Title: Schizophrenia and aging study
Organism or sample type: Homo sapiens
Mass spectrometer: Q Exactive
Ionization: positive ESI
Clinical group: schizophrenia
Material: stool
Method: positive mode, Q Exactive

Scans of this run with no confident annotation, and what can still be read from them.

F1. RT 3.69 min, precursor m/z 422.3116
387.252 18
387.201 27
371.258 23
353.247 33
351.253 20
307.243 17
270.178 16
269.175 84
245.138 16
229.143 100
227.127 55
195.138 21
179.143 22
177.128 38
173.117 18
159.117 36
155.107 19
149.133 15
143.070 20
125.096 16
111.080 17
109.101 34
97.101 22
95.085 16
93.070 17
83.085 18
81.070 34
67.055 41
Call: A weak lead: MG 18:1;O3, C21H40O7, [M+NH4]+. Confidence 0.50.
Annotated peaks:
  351.253 C21H35O4+
  229.143 C12H21O4+
  227.127 C12H19O4+
  195.138 C12H19O2+
  179.143 C12H19O+
  177.128 C12H17O+
  173.117 C9H17O3+
  159.117 C12H15+
  155.107 C9H15O2+
  149.133 C11H17+
  143.070 C7H11O3+
  125.096 C8H13O+
  111.080 C7H11O+
  109.101 C8H13+
  97.101 C7H13+
  95.085 C7H11+
  93.070 C7H9+
  83.085 C6H11+
  81.070 C6H9+
  67.055 C5H7+

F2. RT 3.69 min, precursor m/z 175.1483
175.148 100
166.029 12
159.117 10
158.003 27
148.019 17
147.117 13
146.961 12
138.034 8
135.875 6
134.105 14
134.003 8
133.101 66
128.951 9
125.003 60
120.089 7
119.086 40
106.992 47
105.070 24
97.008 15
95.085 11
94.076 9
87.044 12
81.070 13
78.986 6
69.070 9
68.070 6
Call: Ion formula C13H19+; adduct and structure open.

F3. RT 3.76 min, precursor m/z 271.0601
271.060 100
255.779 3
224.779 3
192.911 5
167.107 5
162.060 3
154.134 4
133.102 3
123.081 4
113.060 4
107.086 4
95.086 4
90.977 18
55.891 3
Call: Low-mass fragments fit 113.060 C6H9O2+.

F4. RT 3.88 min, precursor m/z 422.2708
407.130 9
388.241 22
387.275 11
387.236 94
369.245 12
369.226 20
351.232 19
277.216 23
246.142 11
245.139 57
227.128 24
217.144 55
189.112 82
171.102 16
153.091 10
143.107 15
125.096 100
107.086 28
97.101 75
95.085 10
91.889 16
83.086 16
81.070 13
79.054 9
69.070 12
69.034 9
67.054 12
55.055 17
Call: Low-mass fragments fit 171.102 C9H15O3+, 153.091 C9H13O2+, 143.107 C8H15O2+, 125.096 C8H13O+, 107.086 C8H11+, 97.101 C7H13+, 95.085 C7H11+, 83.086 C6H11+, 81.070 C6H9+, 79.054 C6H7+, 69.070 C5H9+, 69.034 C4H5O+, 67.054 C5H7+.

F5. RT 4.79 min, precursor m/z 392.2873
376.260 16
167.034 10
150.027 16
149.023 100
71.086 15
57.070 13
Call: [M+H]+ of C24H38O4; probably 12-Ketolithocholic acid, CC(CCC(=O)O)C1CCC2C3CCC4CC(O)CCC4(C)C3CC(=O)C12C or a near isomer. The selected precursor is its M+1 isotope peak. Confidence 0.80.

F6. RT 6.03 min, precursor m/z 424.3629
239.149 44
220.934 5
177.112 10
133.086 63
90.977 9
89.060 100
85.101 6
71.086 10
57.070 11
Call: [M+NH4]+ of C22H46O6; probably Laureth-5, CCCCCCCCCCCCOCCOCCOCCOCCOCCO or a near isomer. Confidence 0.78.
Annotated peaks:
  239.149 C10H23O6+
  85.101 C6H13+
  71.086 C5H11+
  57.070 C4H9+
Structure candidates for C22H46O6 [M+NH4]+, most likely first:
  Laureth-5, CCCCCCCCCCCCOCCOCCOCCOCCOCCO 49%
  CCCCCCCCCCC(C)OCCOCCOCCOCCOCCO 17%
  CCCCCCCCCC(CC)OCCOCCOCCOCCOCCO 9%
  CCCCCCCC(CCCC)OCCOCCOCCOCCOCCO 4%
  other 21%

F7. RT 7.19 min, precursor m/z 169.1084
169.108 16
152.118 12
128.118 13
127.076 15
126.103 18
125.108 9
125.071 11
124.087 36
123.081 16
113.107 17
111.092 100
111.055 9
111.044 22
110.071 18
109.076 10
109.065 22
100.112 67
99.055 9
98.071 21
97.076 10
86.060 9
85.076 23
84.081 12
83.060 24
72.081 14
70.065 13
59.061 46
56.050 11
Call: Best ion formula, uncertain: C7H13N4O+. Confidence 0.80.
Annotated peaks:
  169.108 C7H13N4O+ (precursor)
  126.103 C6H12N3+
  125.071 C6H9N2O+
  124.087 C6H10N3+
  113.107 C6H13N2+
  111.092 C6H11N2+
  111.055 C5H7N2O+
  110.071 C5H8N3+
  109.076 C6H9N2+
  99.055 C4H7N2O+
  98.071 C4H8N3+
  97.076 C5H9N2+
  86.060 C4H8NO+
  85.076 C4H9N2+
  84.081 C5H10N+
  83.060 C4H7N2+
  72.081 C4H10N+
  70.065 C4H8N+
  59.061 C2H7N2+
  56.050 C3H6N+
